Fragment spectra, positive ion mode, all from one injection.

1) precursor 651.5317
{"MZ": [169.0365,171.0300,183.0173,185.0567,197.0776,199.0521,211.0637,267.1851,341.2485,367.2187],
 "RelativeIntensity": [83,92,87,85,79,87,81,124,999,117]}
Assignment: C43H71O4+; most likely C43H72O5 as [M+H-H2O]+. No structure assigned. This scan alone may not settle the call. It comes off at 55.7 min.
Peaks: 341.2485: C23H33O2+

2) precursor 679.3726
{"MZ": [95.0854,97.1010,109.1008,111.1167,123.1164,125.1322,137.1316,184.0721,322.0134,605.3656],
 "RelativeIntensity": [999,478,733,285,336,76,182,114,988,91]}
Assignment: By mass alone: 137.1316 C10H17+, 125.1322 C9H17+, 123.1164 C9H15+, 111.1167 C8H15+, 109.1008 C8H13+, 97.1010 C7H13+, 95.0854 C7H11+. It comes off at 55.3 min.

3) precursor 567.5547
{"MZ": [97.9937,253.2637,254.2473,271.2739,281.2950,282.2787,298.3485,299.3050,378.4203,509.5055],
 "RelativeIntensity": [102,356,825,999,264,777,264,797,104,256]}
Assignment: Candidate ion formulas, none certain: C34H71N4O2+ (69% of fragment height). It comes off at 53.9 min.

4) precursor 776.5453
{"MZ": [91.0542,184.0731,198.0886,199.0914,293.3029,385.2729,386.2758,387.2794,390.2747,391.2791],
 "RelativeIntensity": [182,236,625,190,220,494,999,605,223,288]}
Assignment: Tentative composition C45H77NO7P+. The selected precursor is its M+2 isotope peak. It comes off at 54.6 min.

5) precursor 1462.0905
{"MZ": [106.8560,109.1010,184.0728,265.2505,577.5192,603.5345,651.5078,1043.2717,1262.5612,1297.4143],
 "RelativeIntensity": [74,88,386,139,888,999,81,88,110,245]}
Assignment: By mass alone: 109.1010 C8H13+. It comes off at 56.2 min.

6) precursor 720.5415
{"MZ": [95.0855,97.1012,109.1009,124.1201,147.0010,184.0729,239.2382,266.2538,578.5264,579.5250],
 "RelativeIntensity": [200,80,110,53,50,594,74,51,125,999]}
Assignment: Mass differences fit C2H8NO4P to 579.5250. By mass alone: 109.1009 C8H13+, 97.1012 C7H13+, 95.0855 C7H11+. It comes off at 55.7 min.

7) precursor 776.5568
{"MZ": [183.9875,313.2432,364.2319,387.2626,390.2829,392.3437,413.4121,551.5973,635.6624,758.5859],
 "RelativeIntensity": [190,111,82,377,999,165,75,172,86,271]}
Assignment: Tentative composition C45H79NO7P+. It comes off at 56.8 min.

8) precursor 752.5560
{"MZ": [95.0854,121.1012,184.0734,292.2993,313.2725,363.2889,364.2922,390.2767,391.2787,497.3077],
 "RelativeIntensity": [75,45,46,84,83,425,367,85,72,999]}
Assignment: The ion is C43H79NO7P+. It comes off at 56.7 min.

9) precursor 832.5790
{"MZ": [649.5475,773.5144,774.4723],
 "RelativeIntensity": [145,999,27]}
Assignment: Tentative composition C46H84NNaO8P+. It comes off at 55.4 min.

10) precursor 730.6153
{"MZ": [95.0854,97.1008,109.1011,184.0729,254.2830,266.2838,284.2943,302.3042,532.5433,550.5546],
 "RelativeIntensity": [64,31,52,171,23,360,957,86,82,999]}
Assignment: Likely the lipid HexCer 36:0;O2 (C42H83NO8, [M+H]+). It comes off at 56.8 min.
Peaks: 95.0854: C7H11+ | 109.1011: C8H13+ | 184.0729: C9H12O4+• | 266.2838: C18H36N+ | 284.2943: C18H38NO+ | 302.3042: C18H40NO2+ | 532.5433: C36H70NO+ | 550.5546: C36H72NO2+

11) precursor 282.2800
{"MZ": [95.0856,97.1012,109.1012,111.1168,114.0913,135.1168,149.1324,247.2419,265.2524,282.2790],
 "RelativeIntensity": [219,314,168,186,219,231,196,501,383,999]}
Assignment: Tentatively the lipid FA 18:1 amide (C18H35NO, [M+H]+). It comes off at 56.4 min.
Peaks: 95.0856: C7H11+ | 97.1012: C7H13+ | 109.1012: C8H13+ | 111.1168: C8H15+ | 114.0913: C6H12NO+ | 135.1168: C10H15+ | 149.1324: C11H17+ | 247.2419: C18H31+ loss of H2O + NH3 | 265.2524: C18H33O+ loss of NH3 | 282.2790: precursor

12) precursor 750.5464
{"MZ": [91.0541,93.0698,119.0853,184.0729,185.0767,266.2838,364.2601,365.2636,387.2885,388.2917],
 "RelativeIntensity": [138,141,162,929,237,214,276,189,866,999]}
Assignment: By mass alone: 119.0853 C9H11+, 93.0698 C7H9+, 91.0541 C7H7+. It comes off at 56.4 min.

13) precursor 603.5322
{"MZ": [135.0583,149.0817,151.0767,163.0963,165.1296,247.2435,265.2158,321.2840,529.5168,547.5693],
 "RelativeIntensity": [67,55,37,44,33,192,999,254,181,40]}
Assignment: Tentative composition C39H71O4+. It comes off at 56.1 min.
Peaks: 163.0963: C7H15O4+ | 265.2158: C17H29O2+

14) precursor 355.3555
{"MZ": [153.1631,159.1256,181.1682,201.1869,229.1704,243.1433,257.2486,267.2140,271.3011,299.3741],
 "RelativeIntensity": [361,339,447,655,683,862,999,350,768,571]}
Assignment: The ion is C23H47O2+. This scan alone may not settle the call. Some main peaks are unassigned, so the spectrum may be mixed. It comes off at 56.3 min.

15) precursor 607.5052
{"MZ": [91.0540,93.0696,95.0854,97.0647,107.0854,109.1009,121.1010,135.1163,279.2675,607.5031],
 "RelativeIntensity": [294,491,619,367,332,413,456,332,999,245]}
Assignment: Tentative composition C41H67O3+. It comes off at 54.5 min.
Peaks: 91.0540: C7H7+ | 93.0696: C7H9+ | 95.0854: C7H11+ | 97.0647: C6H9O+ | 107.0854: C8H11+ | 109.1009: C8H13+ | 121.1010: C9H13+ | 135.1163: C10H15+ | 279.2675: C19H35O+ | 607.5031: precursor

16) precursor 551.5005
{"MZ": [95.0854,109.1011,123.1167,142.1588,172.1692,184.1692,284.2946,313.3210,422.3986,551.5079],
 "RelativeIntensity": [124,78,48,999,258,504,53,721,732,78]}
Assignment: Tentative composition C35H67O4+. This scan alone may not settle the call. Some main peaks are unassigned, so the spectrum may be mixed. It comes off at 56.7 min.

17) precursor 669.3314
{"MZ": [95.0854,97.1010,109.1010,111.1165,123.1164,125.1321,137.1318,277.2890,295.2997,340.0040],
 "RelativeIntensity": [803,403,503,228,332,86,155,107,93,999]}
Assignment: By mass alone: 137.1318 C10H17+, 125.1321 C9H17+, 123.1164 C9H15+, 111.1165 C8H15+, 109.1010 C8H13+, 97.1010 C7H13+, 95.0854 C7H11+. It comes off at 56.2 min.

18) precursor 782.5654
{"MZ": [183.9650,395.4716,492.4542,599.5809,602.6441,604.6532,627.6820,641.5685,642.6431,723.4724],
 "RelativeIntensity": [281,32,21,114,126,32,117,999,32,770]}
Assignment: Tentative composition C44H81NO8P+. It comes off at 56.9 min.

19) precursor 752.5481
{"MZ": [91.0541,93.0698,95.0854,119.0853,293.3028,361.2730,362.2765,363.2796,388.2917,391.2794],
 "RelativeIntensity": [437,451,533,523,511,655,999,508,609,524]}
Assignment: Tentative composition C43H77NO7P+. The selected precursor is its M+2 isotope peak. It comes off at 55.2 min.

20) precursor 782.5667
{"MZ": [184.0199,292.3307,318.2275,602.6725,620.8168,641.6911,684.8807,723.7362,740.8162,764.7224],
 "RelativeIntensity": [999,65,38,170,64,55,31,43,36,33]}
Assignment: Tentative composition C44H81NO8P+. It comes off at 53.5 min.

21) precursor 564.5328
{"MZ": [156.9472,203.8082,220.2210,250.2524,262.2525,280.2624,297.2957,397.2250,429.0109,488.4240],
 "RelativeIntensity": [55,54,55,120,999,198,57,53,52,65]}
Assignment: Tentative composition C36H70NO3+. This spectrum alone may not be enough to confirm it. It comes off at 56.4 min.
Peaks: 250.2524: C17H32N+ | 262.2525: C18H32N+ | 280.2624: C18H34NO+

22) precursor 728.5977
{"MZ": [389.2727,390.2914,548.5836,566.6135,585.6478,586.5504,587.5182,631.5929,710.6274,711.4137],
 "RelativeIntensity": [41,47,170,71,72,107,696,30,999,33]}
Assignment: The ion is C42H82NO8+. This scan alone may not settle the call. Some main peaks are unassigned, so the spectrum may be mixed. It comes off at 55.7 min.

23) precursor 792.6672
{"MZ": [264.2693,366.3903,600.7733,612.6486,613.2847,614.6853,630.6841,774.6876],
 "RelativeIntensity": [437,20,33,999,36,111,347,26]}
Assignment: Tentative composition C48H90NO7+. It comes off at 55.3 min.

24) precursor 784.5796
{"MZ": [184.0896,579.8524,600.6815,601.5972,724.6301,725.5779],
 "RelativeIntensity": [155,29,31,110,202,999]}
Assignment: Tentative composition C44H83NO8P+. This scan alone may not settle the call. It comes off at 54.5 min.

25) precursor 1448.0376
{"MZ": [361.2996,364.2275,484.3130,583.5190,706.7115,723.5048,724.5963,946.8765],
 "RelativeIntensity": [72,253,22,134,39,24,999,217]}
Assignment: Tentative composition C82H149N2O14P2+. Another ion of the same compound would help confirm this. Some main peaks are unassigned, so the spectrum may be mixed. It comes off at 55.0 min.

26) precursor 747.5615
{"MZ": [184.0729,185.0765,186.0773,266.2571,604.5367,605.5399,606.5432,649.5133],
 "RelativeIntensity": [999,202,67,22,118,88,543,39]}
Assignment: Tentative composition C40H80N2O8P+. This scan alone may not settle the call. It comes off at 56.2 min.
Peaks: 184.0729: C5H15NO4P+ | 606.5432: C38H72NO4+

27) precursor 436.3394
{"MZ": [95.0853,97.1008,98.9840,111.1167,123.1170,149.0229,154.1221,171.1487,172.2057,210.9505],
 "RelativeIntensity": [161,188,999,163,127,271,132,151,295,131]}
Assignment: Tentative composition C26H46NO4+. This spectrum alone may not be enough to confirm it. It comes off at 53.6 min.
Peaks: 95.0853: C7H11+ | 97.1008: C7H13+ | 111.1167: C8H15+ | 123.1170: C9H15+ | 149.0229: C8H5O3+ | 154.1221: C9H16NO+ | 172.2057: C11H26N+

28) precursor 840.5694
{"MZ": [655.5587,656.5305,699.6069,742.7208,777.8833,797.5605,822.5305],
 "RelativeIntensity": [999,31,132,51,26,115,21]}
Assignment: Likely the lipid PS 40:4 (C46H82NO10P, [M+H]+). It comes off at 56.1 min.

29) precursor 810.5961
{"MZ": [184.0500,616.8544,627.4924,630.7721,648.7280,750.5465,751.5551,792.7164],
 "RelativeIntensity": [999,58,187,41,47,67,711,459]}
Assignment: Tentatively the lipid PC 38:4 (C46H85NO8P, [M]+). It comes off at 55.3 min.
Peaks: 627.4924: C33H72O8P+

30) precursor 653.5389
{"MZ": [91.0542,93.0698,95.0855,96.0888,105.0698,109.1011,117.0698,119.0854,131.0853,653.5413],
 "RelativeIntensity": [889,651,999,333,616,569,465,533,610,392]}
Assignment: By mass alone: 131.0853 C10H11+, 119.0854 C9H11+, 117.0698 C9H9+, 109.1011 C8H13+, 105.0698 C8H9+, 95.0855 C7H11+, 93.0698 C7H9+, 91.0542 C7H7+. It comes off at 55.9 min.

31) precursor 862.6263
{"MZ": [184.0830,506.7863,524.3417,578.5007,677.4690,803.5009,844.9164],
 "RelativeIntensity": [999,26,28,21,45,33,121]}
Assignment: Tentative composition C50H89NO8P+. This scan alone may not settle the call. It comes off at 56.7 min.

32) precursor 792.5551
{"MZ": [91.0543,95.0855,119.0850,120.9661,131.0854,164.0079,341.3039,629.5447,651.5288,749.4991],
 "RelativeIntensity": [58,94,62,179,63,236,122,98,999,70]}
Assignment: Tentative composition C45H79NO8P+. It comes off at 56.3 min.

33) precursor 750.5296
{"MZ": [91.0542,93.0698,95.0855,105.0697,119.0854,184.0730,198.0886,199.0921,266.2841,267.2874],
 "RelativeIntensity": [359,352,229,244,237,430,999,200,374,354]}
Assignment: By mass alone: 119.0854 C9H11+, 105.0697 C8H9+, 95.0855 C7H11+, 93.0698 C7H9+, 91.0542 C7H7+. It comes off at 54.2 min.

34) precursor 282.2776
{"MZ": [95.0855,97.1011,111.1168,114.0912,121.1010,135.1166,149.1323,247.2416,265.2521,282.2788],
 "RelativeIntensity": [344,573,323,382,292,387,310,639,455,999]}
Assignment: Tentatively the lipid FA 18:1 amide (C18H35NO, [M+H]+). It comes off at 54.2 min.
Peaks: 95.0855: C7H11+ | 97.1011: C7H13+ | 111.1168: C8H15+ | 114.0912: C6H12NO+ | 121.1010: C9H13+ | 135.1166: C10H15+ | 149.1323: C11H17+ | 247.2416: C18H31+ loss of H2O + NH3 | 265.2521: C18H33O+ loss of NH3 | 282.2788: precursor

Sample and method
Organism or sample type: Mus musculus
Mass spectrometer: LTQ Orbitrap Velos
Run details: material: brain cortex; treatment: wild-type West Nile virus; method: LC-MS/MS lipidomics, positive mode, C18 150 mm; strain: C57BL/6J; time: 1 days; extract: MPLEx chloroform/methanol, lipid phase
Title: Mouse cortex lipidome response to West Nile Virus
Tags: omics, lipidomics, WNV
